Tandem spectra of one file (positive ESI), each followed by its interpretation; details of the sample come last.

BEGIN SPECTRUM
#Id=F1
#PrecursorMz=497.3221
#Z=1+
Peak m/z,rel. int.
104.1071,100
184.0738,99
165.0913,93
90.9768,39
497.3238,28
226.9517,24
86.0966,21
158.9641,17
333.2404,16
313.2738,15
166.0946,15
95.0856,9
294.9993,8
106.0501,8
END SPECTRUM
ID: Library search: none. No formula scored well. By mass alone: 165.0913 C10H13O2+, 106.0501 C3H8NO3+, 104.1071 C5H14NO+, 95.0856 C7H11+, 86.0966 C5H12N+. Retention time: 5.3 min.

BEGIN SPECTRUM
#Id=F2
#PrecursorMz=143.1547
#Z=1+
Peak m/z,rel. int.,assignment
100.1122,100,C6H14N+ (loss of C2H5N)
121.9664,97,
114.1154,68,
72.0811,40,C4H10N+ (loss of C4H9N)
79.0181,38,
84.9599,26,
88.0233,23,
103.9557,21,
143.1546,21,C8H19N2+ (precursor)
98.0966,17,C6H12N+ (loss of C2H7N)
62.9295,11,
70.0130,9,
86.0966,8,C5H12N+ (loss of C3H7N)
85.0762,7,C4H9N2+ (loss of C4H10)
END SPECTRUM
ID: C8H19N2+; most likely C8H18N2 as [M+H]+. No structure assigned. Retention time: 5.3 min.

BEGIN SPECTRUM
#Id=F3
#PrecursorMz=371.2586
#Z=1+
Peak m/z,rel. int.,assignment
371.2584,100,C24H35O3+ (precursor)
235.1696,47,C15H23O2+
90.9767,44,
353.2470,13,
217.1587,12,C15H21O+
149.0963,12,C10H13O+
161.0960,10,C11H13O+
175.1485,9,C13H19+
109.1013,9,C8H13+
89.0597,9,
91.8900,9,
175.1119,9,C12H15O+
107.0856,8,C8H11+
81.0701,7,C6H9+
END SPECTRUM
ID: Tentatively 3-oxochola-4,6-dien-24-oate, CC(CCC(=O)O)C1CCC2C3C=CC4=CC(=O)CCC4(C)C3CCC12C (C24H34O3, [M+H]+). Retention time: 5.3 min.
Ranked candidates for C24H34O3 [M+H]+: 3-oxochola-4,6-dien-24-oate, CC(CCC(=O)O)C1CCC2C3C=CC4=CC(=O)CCC4(C)C3CCC12C: 51%; C=CCC1CC2=CC(=O)CCC2(C)C2CCC3(C)C(CC(=O)O)CCC3C12: 10%; CC(CC(=O)O)C1CCC2C3C=CC4=CC(=O)CC(C)C4(C)C3CCC12C: 7%; CC(CCC(=O)O)C1CCC2C3C(=O)C=C4C=CCCC4(C)C3CCC12C (in silico): 3%; something else: 29%

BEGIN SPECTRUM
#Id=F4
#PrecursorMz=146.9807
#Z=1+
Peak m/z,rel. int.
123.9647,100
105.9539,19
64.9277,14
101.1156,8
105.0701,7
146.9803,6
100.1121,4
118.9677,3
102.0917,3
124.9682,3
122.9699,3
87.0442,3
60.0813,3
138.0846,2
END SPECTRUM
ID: Reads as inorganic or metal-containing ion. Retention time: 5.4 min.

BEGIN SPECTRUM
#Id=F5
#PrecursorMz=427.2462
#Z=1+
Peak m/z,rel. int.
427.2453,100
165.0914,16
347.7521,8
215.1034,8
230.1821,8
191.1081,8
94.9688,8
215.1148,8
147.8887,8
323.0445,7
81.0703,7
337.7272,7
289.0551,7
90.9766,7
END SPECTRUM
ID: Composition C24H36NaO5+; not identified further. This scan alone may not settle the call. Retention time: 5.4 min.

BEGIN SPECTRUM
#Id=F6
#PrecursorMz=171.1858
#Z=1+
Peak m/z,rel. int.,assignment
100.1122,100,C6H14N+ (loss of C4H9N)
142.1468,32,
89.0710,18,
72.0447,14,
171.1858,12,C10H23N2+ (precursor)
128.1436,10,C8H18N+ (loss of C2H5N)
88.9528,10,
72.0810,9,C4H10N+ (loss of C6H13N)
113.1075,9,C6H13N2+ (loss of C4H10)
86.0966,9,C5H12N+ (loss of C5H11N)
101.1156,6,
111.0807,5,
130.9668,4,
109.1015,4,
END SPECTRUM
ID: C10H23N2+; most likely C10H22N2 as [M+H]+. No structure assigned. Retention time: 5.4 min.
Ranked candidates for C10H22N2 [M+H]+: N,N,N',N'-tetraethylethene-1,2-diamine, CCN(C=CN(CC)CC)CC: 17%; something else: 83%

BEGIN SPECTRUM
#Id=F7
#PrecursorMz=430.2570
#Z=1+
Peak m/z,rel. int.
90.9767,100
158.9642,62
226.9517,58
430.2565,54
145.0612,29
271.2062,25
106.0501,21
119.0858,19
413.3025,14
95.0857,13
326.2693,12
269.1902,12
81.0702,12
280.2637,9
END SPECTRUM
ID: Composition C23H37NNaO5+; not identified further. Another ion of the same compound would help confirm this. Much of the strong signal is not assigned to this ion. Retention time: 5.4 min.

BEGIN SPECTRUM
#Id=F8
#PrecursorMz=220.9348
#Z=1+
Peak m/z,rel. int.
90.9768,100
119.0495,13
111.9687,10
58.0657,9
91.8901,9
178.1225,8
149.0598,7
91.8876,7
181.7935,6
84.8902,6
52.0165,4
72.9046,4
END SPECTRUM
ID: Reads as inorganic or metal-containing ion. Retention time: 5.4 min.

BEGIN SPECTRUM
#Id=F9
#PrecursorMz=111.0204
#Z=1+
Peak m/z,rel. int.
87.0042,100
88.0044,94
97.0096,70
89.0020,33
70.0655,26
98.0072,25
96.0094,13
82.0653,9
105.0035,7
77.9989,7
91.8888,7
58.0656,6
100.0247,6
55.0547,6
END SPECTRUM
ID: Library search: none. No formula scored well. Retention time: 5.4 min.

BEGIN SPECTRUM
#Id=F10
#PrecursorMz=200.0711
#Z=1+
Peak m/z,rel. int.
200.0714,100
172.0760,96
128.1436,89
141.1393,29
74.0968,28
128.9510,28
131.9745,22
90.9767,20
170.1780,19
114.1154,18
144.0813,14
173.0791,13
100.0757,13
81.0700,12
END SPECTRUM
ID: Best ion formula, uncertain: C12H10NO2+. The call may need more than this one scan. Much of the strong signal is not assigned to this ion. Retention time: 5.5 min.

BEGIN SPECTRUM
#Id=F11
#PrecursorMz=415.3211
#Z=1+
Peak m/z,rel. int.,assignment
415.3214,100,C27H43O3+ (precursor)
119.0858,52,C9H11+
397.3095,36,
90.9767,29,
85.0286,26,C4H5O2+
135.1172,25,C10H15+
81.0702,25,C6H9+
109.1015,25,C8H13+
161.0966,19,C11H13O+
95.0856,19,C7H11+
129.0551,17,C6H9O3+
71.0858,15,C5H11+
149.1328,15,C11H17+
147.0656,14,
END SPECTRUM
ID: C27H43O3+; most likely C27H42O3 as [M+H]+. No structure assigned. Retention time: 5.5 min.
Ranked candidates for C27H42O3 [M+H]+: 25-hydroxy-24-oxocalciol, C=C1CCC(O)CC1=CC=C1CCCC2(C)C1CCC2C(C)CCC(=O)C(C)(C)O: 6%; 1,3-dihydroxy-9,10-seco-5,7,10(19)-cholestatrien-22-one, C=C1C(=CC=C2CCCC3(C)C2CCC3C(C)C(=O)CCC(C)C)CC(O)CC1O: 4%; 8,25-dihydroxy-9,10-seco-4,6,10(19)-cholestatrien-3-one, C=C1CCC(=O)C=C1C=CC1(O)CCCC2(C)C(C(C)CCCC(C)(C)O)CCC12: 4%; Delta4-dafachronate, CC(CCCC(C)C1CCC2C3CCC4=CC(=O)CCC4(C)C3CCC12C)C(=O)O: 3%; CC1=C(C=CC2=CCCC3(C)C2CCC3C(C)CCCC(C)(C)O)CC(O)CC1=O: 3%; something else: 80%

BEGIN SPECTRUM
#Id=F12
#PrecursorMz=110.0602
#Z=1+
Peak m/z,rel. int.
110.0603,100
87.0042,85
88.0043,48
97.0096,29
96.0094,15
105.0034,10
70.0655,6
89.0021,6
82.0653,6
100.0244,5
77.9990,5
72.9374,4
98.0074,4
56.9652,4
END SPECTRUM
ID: Composition C6H8NO+; not identified further. Another ion of the same compound would help confirm this. Much of the strong signal is not assigned to this ion. Retention time: 5.5 min.

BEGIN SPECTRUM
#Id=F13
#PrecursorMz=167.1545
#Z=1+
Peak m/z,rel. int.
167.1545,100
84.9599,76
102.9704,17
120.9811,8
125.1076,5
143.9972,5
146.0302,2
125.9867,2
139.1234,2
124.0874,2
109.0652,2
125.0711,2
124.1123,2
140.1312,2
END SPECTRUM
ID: Best ion formula, uncertain: C10H19N2+. The call may need more than this one scan. Retention time: 5.5 min.

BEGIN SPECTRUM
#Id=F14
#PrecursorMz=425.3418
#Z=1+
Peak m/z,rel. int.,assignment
165.0913,100,C10H13O2+
85.0286,83,C4H5O2+
81.0701,16,C6H9+
69.0703,16,C5H9+
166.0949,15,
90.9767,15,
95.0856,13,C7H11+
205.1226,12,C13H17O2+
109.1015,12,C8H13+
220.9351,10,
60.0813,9,
191.1070,8,C12H15O2+
425.3415,8,C29H45O2+ (precursor)
137.1330,8,C10H17+
END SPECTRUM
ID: Tentatively alpha-Tocotrienol, CC(C)=CCCC(C)=CCCC(C)=CCCC1(C)CCc2c(C)c(O)c(C)c(C)c2O1 or a related isomer (C29H44O2, [M+H]+). Likely class: Prenol lipids. Retention time: 5.5 min.
Ranked candidates for C29H44O2 [M+H]+: alpha-Tocotrienol, CC(C)=CCCC(C)=CCCC(C)=CCCC1(C)CCc2c(C)c(O)c(C)c(C)c2O1: 42%; C=C(CCC=C(C)CCC=C(C)CCC=C(C)C)CCc1c(C)c(O)c(C)c(C)c1O: 6%; C=CC(=C(C)CCC=C(C)CCCC(C)C)C1(C)CCc2c(C)c(O)c(C)c(C)c2O1: 4%; something else: 48%

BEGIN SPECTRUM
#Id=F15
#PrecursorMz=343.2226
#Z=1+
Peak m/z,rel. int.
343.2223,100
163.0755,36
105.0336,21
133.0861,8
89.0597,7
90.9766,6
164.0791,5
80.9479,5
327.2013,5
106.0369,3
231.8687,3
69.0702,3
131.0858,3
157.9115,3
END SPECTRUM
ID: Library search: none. Formula candidates: C17H31N2O5+ 0.35. By mass alone: 133.0861 C6H13O3+, 131.0858 C10H11+, 89.0597 C4H9O2+, 69.0702 C5H9+. Retention time: 5.6 min.

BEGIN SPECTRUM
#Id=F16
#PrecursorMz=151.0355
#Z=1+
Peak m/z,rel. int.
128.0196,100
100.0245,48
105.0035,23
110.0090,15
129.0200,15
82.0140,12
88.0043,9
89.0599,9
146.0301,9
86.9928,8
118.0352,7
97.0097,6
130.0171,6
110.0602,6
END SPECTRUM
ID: Reads as magnesium adduct ion (MgC5H7N2O2+). Retention time: 5.6 min.

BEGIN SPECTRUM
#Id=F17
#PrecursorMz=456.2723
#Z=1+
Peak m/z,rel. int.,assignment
456.2724,100,C25H39NNaO5+ (precursor)
165.0913,34,C10H13O2+
105.0699,5,C8H9+
91.8882,5,
95.0856,4,C7H11+
121.1014,4,C9H13+
283.8418,4,
205.1224,4,C13H17O2+
81.0702,4,C6H9+
428.1814,4,
431.0764,3,
91.8907,3,
192.8645,3,
163.1915,3,
END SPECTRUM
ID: C25H39NNaO5+; most likely C25H39NO5 as [M+Na]+. No structure assigned. Another ion of the same compound would help confirm this. Retention time: 5.6 min.

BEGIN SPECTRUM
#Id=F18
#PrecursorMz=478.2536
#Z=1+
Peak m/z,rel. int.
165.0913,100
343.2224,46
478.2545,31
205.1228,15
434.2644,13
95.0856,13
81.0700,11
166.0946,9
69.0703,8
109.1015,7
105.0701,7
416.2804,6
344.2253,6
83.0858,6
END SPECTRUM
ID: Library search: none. No formula scored well. Neutral losses: CO2 to 434.2644. By mass alone: 165.0913 C10H13O2+, 109.1015 C8H13+, 105.0701 C8H9+, 95.0856 C7H11+, 83.0858 C6H11+, 81.0700 C6H9+, 69.0703 C5H9+. Retention time: 5.6 min.

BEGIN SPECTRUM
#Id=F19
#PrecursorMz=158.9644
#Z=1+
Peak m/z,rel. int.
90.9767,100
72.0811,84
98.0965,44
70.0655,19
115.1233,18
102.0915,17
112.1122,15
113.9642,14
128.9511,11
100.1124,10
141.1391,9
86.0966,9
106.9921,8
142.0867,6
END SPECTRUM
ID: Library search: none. No formula scored well. Retention time: 5.6 min.

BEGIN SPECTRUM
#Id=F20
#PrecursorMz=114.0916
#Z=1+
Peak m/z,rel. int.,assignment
114.0916,100,C6H12NO+ (precursor)
72.0811,92,C4H10N+ (loss of C2H2O)
71.0294,42,
70.0655,33,C4H8N+ (loss of C2H4O)
96.0809,28,C6H10N+ (loss of H2O)
58.0657,16,C3H8N+ (loss of C3H4O)
98.0966,14,
55.0548,10,C4H7+ (loss of C2H5NO)
80.0346,8,
72.0282,7,
97.0650,6,C6H9O+ (loss of NH3)
69.0703,6,C5H9+ (loss of CH3NO)
86.0840,6,
79.0544,5,C6H7+ (loss of H2O + NH3)
END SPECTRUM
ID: C6H12NO+; most likely C6H11NO as [M+H]+. No structure assigned. Retention time: 5.6 min.
Ranked candidates for C6H11NO [M+H]+: 3-iminohexan-2-one, CCCC(=N)C(C)=O: 8%; 2-Acetylpyrrolidine, CC(=O)C1CCCN1: 5%; 5-iminohexan-2-one, CC(=N)CCC(C)=O: 3%; something else: 84%

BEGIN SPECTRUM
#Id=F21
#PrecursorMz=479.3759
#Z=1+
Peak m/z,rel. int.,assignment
165.0913,100,C10H13O2+
343.2223,15,
81.0702,12,C6H9+
166.0946,11,
205.1228,11,C13H17O2+
95.0857,11,C7H11+
69.0703,8,C5H9+
109.1015,6,C8H13+
83.0859,4,C6H11+
344.2266,4,
137.1332,4,
123.1174,4,
231.1386,4,
443.3530,4,
END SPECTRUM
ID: Tentatively Cc1c(C)c2c(c(C)c1O)CCC(C)(CCCC(C)CCCC(C)(O)CCC(O)C(C)(C)O)O2 or a related isomer (C29H50O5, [M+H]+). Retention time: 5.6 min.
Ranked candidates for C29H50O5 [M+H]+: Cc1c(C)c2c(c(C)c1O)CCC(C)(CCCC(C)CCCC(C)(O)CCC(O)C(C)(C)O)O2: 11%; CCC(O)C(O)CCC(C)(O)CCCC(C)CCCC1(C)CCc2c(C)c(O)c(C)c(C)c2O1: 6%; Cc1c(C)c2c(c(C)c1O)CCC(C)(CCCC(CO)CCCC(CO)CCCC(C)CO)O2: 4%; something else: 79%

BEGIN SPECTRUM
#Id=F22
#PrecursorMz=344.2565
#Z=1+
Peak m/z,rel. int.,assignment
344.2565,100,C20H35NNaO2+ (precursor)
163.0755,93,C10H11O2+
105.0337,58,C7H5O+
164.0791,40,
89.0599,22,
90.9768,22,
133.0863,18,
91.8896,15,
81.0701,12,C6H9+
106.0371,12,
140.0688,11,C5H11NNaO2+
99.0809,9,C6H11O+
246.8004,7,
97.0649,7,C6H9O+
END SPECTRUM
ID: Tentatively the lipid NAE 18:3 (C20H35NO2, [M+Na]+). Another ion of the same compound would help confirm this. Retention time: 5.6 min.

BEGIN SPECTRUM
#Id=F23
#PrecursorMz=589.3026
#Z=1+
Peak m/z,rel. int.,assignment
299.1393,100,C17H19N2O3+
180.1023,60,C10H14NO2+
303.1708,28,C17H23N2O3+
300.1429,17,
124.0760,7,C7H10NO+
301.1551,7,C17H21N2O3+
271.1444,7,C16H19N2O2+
181.1056,7,
304.1743,6,
464.2184,3,
365.1738,2,
337.3267,2,
END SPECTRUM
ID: Tentatively C=CC1=C(C)C(Cc2[nH]c(Cc3[nH]c(C=C4NC(=O)C(C)=C4CC)c(C)c3CCC(=O)O)c(CCC(=O)O)c2C)NC1=O or a related isomer (C33H40N4O6, [M+H]+). Retention time: 5.6 min.

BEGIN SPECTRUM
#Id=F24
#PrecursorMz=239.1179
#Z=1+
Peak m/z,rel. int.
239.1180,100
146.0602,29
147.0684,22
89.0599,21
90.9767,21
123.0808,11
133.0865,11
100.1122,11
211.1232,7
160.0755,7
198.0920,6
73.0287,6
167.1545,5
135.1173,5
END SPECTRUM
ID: Best ion formula, uncertain: C15H15N2O+. This scan alone may not settle the call. Retention time: 5.6 min.

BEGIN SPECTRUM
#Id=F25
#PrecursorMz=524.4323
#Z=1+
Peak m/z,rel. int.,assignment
165.0913,100,C10H13O2+
166.0943,15,
443.3523,11,C29H47O3+ (loss of C2H11NO2)
205.1227,8,C13H17O2+
81.0701,8,C6H9+
109.1013,7,C8H13+
95.0856,6,C7H11+
425.3420,6,C29H45O2+ (loss of C2H13NO3)
123.1172,6,C9H15+
69.0704,5,C5H9+
135.1175,4,C10H15+
291.2677,4,
97.1016,4,
121.1015,4,
END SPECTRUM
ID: C31H58NO5+; most likely C31H54O5 as [M+NH4]+. No structure assigned. This scan alone may not settle the call. Retention time: 5.6 min.

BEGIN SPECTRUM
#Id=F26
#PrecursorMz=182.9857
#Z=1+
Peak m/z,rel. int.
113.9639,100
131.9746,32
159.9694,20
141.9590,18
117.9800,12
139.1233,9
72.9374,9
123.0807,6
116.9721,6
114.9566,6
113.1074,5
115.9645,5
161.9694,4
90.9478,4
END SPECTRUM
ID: Reads as inorganic or metal-containing ion. Retention time: 5.7 min.

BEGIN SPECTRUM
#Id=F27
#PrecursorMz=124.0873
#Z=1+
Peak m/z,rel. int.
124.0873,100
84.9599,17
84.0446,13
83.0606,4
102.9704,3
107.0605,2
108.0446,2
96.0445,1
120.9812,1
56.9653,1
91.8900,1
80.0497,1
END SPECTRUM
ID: Best ion formula, uncertain: C6H10N3+. The call may need more than this one scan. Retention time: 5.7 min.

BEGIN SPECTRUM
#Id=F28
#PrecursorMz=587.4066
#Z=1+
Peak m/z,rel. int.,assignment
299.1393,100,C17H19N2O3+
180.1023,53,C10H14NO2+
303.1707,33,C17H23N2O3+
534.3589,19,C34H48NO4+ (loss of 2 H2O + NH3)
201.1644,18,C15H21+
161.1325,12,C12H17+
135.1172,11,C10H15+
278.1389,11,C15H20NO4+
95.0856,10,C7H11+
121.1014,10,C9H13+
215.1799,9,C16H23+
136.0399,9,C7H6NO2+
81.0701,8,C6H9+
147.1172,8,C11H15+
END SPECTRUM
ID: Best ion formula, uncertain: C34H55N2O6+. Retention time: 5.7 min.

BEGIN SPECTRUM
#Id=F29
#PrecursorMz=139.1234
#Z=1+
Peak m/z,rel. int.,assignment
139.1235,100,C8H15N2+ (precursor)
74.0968,17,C4H12N+ (loss of C4H3N)
116.9721,11,
98.0966,10,C6H12N+ (loss of C2H3N)
70.0655,5,C4H8N+ (loss of C4H7N)
111.0919,5,C6H11N2+ (loss of C2H4)
97.0762,4,C5H9N2+ (loss of C3H6)
113.9640,3,
121.0401,3,
124.1125,2,
56.9653,2,
96.0809,2,C6H10N+ (loss of C2H5N)
98.0604,1,
98.9614,1,
END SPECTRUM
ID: Best ion formula, uncertain: C8H15N2+. This scan alone may not settle the call. Retention time: 5.7 min.

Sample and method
Organism or sample type: Homo sapiens
Mass spectrometer: Q Exactive
Preparation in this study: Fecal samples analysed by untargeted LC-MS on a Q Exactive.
Clinical group: inflammatory bowel disease
Material: feces
Study: IBD Stool Samples Metabolomics
MassIVE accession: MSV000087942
